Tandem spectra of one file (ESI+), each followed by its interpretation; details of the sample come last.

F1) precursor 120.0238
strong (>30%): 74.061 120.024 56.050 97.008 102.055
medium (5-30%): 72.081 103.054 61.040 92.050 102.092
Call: No annotation. Elutes at 122 s.

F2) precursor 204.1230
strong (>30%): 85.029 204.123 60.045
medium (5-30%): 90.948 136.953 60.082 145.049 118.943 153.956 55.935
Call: Mass differences fit C3H9N to 145.049. Best ion formula, uncertain: C9H18NO4+. This spectrum alone may not be enough to confirm it. Elutes at 123 s.

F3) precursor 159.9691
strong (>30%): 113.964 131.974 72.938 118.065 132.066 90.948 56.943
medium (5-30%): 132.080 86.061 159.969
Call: Reads as inorganic or metal-containing ion. Elutes at 123 s.

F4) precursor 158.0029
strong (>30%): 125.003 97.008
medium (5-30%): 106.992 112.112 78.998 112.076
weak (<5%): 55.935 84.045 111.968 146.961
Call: No annotation. Elutes at 123 s.

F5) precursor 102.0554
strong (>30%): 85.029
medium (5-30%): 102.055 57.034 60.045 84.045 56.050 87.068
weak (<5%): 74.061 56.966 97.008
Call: Mass differences fit NH3 to 85.029, C2H2O to 60.045, CH3NO to 57.034. Peaks explained: 85.029 C4H5O2+, 60.045 C2H6NO+, 57.034 C3H5O+. Ion C4H8NO2+, likely [M+H]+ of C4H7NO2; structure open. Elutes at 124 s.
Structure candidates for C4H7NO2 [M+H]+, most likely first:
- Acetoacetamide, CC(=O)CC(N)=O 27%
- not listed 73%

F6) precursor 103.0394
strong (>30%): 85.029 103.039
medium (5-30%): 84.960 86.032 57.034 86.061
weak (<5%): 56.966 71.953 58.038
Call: Mass differences fit H2O to 85.029. Best ion formula, uncertain: C4H7O3+. Elutes at 124 s.

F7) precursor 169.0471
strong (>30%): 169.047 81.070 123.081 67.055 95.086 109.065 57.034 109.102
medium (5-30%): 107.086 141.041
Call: Main product ions: 67.055 C5H7+, 57.034 C3H5O+. Best ion formula, uncertain: C6H10NaO4+. Elutes at 125 s.

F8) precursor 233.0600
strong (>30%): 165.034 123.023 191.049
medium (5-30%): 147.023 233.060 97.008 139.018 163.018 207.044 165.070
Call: Mass differences fit C2H2O to 191.049. Formula candidates: C16H9O2+, score 0.27. Elutes at 125 s.

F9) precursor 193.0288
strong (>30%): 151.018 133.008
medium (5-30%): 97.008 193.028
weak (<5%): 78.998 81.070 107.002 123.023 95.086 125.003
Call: Mass differences fit C2H2O to 151.018, C2H4O2 to 133.008. Elutes at 125 s.

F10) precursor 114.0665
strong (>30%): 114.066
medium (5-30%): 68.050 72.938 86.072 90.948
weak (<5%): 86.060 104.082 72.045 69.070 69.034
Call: Mass differences fit CO to 86.072. Assigned ions: 86.072 C3H8N3+, 72.045 C3H6NO+. Best ion formula, uncertain: C4H8N3O+. Elutes at 126 s.

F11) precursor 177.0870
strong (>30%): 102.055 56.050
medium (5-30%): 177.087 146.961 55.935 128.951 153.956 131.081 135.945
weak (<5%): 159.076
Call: Mass differences fit C2H5NO2 to 102.055. Main product ions: 159.076 C6H11N2O3+, 131.081 C5H11N2O2+, 102.055 C4H8NO2+, 56.050 C3H6N+. Likely Ethylenediaminediacetic acid, O=C(O)CNCCNCC(=O)O (C6H12N2O4, [M+H]+). Likely class: Carboxylic acids and derivatives. Elutes at 126 s.
Structure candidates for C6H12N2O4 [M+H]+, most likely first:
- Ethylenediaminediacetic acid, O=C(O)CNCCNCC(=O)O 70%
- 2-amino-4-(2-aminoacetyl)oxybutanoic acid, NCC(=O)OCCC(N)C(=O)O 5%
- not listed 25%

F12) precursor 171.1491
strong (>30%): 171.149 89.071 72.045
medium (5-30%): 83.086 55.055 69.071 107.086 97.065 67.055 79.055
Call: Fragments: 89.071 C3H9N2O+, 83.086 C6H11+, 72.045 C3H6NO+. Ion C9H19N2O+, likely [M+H]+ of C9H18N2O; structure open. Elutes at 126 s.
Structure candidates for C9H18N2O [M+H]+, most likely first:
- 3-Cyclohexyl-1,1-dimethylurea, CN(C)C(=O)NC1CCCCC1 25%
- not listed 75%

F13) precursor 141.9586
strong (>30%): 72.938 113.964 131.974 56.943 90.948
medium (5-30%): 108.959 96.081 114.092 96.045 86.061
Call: Reads as inorganic or metal-containing ion. Elutes at 127 s.

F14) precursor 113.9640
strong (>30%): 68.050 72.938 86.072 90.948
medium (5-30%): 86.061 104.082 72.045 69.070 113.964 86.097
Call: Likely iron adduct ion: FeC2H4NO+. Elutes at 127 s.

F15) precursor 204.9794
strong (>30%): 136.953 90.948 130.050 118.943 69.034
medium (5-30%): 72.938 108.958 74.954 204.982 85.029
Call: Reads as inorganic or metal-containing ion. Elutes at 127 s.

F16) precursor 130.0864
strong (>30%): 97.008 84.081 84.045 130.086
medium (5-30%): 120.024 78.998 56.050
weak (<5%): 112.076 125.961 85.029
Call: Mass differences fit CH2O2 to 84.081, C2H6O to 84.045. Peaks explained: 84.081 C5H10N+, 84.045 C4H6NO+. Composition C6H12NO2+; not identified further. Elutes at 129 s.
Structure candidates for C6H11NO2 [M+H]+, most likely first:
- Pipecolic acid, O=C(O)C1CCCCN1 29%
- 2-iminohexanoic acid, CCCCC(=N)C(=O)O 4%
- 2-imino-3-methylpentanoic acid, CCC(C)C(=N)C(=O)O 3%
- not listed 64%

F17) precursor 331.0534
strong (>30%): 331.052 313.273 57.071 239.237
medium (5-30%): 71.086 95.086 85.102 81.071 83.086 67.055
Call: Small ions: 95.086 C7H11+, 85.102 C6H13+, 71.086 C5H11+. Elutes at 129 s.

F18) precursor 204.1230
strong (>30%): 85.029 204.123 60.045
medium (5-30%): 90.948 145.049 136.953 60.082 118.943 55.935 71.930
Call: Mass differences fit C3H9N to 145.049. Best ion formula, uncertain: C9H18NO4+. This spectrum alone may not be enough to confirm it. Elutes at 129 s.

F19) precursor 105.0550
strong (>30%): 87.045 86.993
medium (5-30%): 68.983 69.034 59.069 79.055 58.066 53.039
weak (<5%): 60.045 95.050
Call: Mass differences fit H2O to 87.045, 2 H2O to 69.034. Fragment formulas: 87.045 C4H7O2+, 69.034 C4H5O+. Ion C4H9O3+, likely [M+H]+ of C4H8O3; structure open. Elutes at 130 s.
Structure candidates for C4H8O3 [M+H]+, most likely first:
- 4-Hydroxybutyric acid, O=C(O)CCCO 12%
- not listed 88%

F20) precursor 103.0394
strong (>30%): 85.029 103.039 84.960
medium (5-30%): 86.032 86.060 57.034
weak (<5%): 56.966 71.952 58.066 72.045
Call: Mass differences fit H2O to 85.029. Peaks explained: 85.029 C4H5O2+, 57.034 C3H5O+. Best ion formula, uncertain: C4H7O3+. Elutes at 130 s.

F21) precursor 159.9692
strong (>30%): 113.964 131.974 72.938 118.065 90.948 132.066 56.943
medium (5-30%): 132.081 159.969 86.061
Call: Reads as inorganic or metal-containing ion. Elutes at 130 s.

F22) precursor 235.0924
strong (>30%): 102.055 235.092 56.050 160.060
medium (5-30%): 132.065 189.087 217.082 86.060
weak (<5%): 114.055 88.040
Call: Mass differences fit H2O to 217.082, CH2O2 to 189.087, C2H5NO2 to 160.060. Peaks explained: 217.082 C8H13N2O5+, 189.087 C7H13N2O4+, 160.060 C6H10NO4+, 132.065 C5H10NO3+, 102.055 C4H8NO2+, 56.050 C3H6N+. Tentatively Ethylenediaminetriacetic acid, O=C(O)CNCCN(CC(=O)O)CC(=O)O (C8H14N2O6, [M+H]+). Likely class: Carboxylic acids and derivatives. Elutes at 131 s.
Structure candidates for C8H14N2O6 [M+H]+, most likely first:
- Ethylenediaminetriacetic acid, O=C(O)CNCCN(CC(=O)O)CC(=O)O 62%
- not listed 38%

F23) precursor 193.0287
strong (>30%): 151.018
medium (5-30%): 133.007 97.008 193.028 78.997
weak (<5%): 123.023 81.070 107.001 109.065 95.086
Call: Mass differences fit C2H2O to 151.018, C2H4O2 to 133.007. Elutes at 131 s.

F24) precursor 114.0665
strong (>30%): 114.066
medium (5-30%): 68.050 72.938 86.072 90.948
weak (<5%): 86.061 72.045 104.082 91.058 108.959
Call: Mass differences fit CO to 86.072. Fragment formulas: 86.072 C3H8N3+, 72.045 C3H6NO+. Best ion formula, uncertain: C4H8N3O+. Elutes at 132 s.

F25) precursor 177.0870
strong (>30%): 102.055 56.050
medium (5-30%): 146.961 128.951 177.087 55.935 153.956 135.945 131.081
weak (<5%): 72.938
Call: Mass differences fit C2H5NO2 to 102.055. Assigned ions: 131.081 C5H11N2O2+, 102.055 C4H8NO2+, 56.050 C3H6N+. Likely Ethylenediaminediacetic acid, O=C(O)CNCCNCC(=O)O (C6H12N2O4, [M+H]+). Elutes at 132 s.
Structure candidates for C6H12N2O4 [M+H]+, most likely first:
- Ethylenediaminediacetic acid, O=C(O)CNCCNCC(=O)O 71%
- 2-amino-4-(2-aminoacetyl)oxybutanoic acid, NCC(=O)OCCC(N)C(=O)O 5%
- not listed 24%

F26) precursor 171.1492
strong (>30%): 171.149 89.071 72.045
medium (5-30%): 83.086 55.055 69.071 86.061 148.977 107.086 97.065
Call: Ion C9H19N2O+, likely [M+H]+ of C9H18N2O; structure open. A better scan would help confirm this. Elutes at 132 s.
Structure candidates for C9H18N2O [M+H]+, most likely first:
- 3-Cyclohexyl-1,1-dimethylurea, CN(C)C(=O)NC1CCCCC1 46%
- not listed 54%

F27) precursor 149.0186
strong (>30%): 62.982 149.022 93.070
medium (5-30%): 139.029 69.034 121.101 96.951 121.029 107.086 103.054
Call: Not annotated. Elutes at 132 s.

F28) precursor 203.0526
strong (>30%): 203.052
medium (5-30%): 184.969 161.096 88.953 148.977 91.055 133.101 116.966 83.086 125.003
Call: Best ion formula, uncertain: C6H12NaO6+. This ion alone may not settle the call. Elutes at 132 s.

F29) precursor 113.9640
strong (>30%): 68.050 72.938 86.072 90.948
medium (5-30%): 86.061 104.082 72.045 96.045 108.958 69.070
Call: Likely iron adduct ion: FeC2H4NO+. Elutes at 133 s.

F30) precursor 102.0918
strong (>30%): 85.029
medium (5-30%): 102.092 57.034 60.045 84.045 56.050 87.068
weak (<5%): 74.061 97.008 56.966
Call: Mass differences fit C3H6 to 60.045, C2H7N to 57.034. Peaks explained: 74.061 C3H8NO+, 60.045 C2H6NO+, 57.034 C3H5O+, 56.050 C3H6N+. Composition C5H12NO+; not identified further. Some main peaks are unassigned, so the spectrum may be mixed. Elutes at 133 s.

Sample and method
Species: Homo sapiens
Acquired on: Q Exactive Plus
Study design: Demo dataset from two patients with COVID-19, prepared for a feature-based molecular networking workshop.
Clinical group: COVID-19
Study: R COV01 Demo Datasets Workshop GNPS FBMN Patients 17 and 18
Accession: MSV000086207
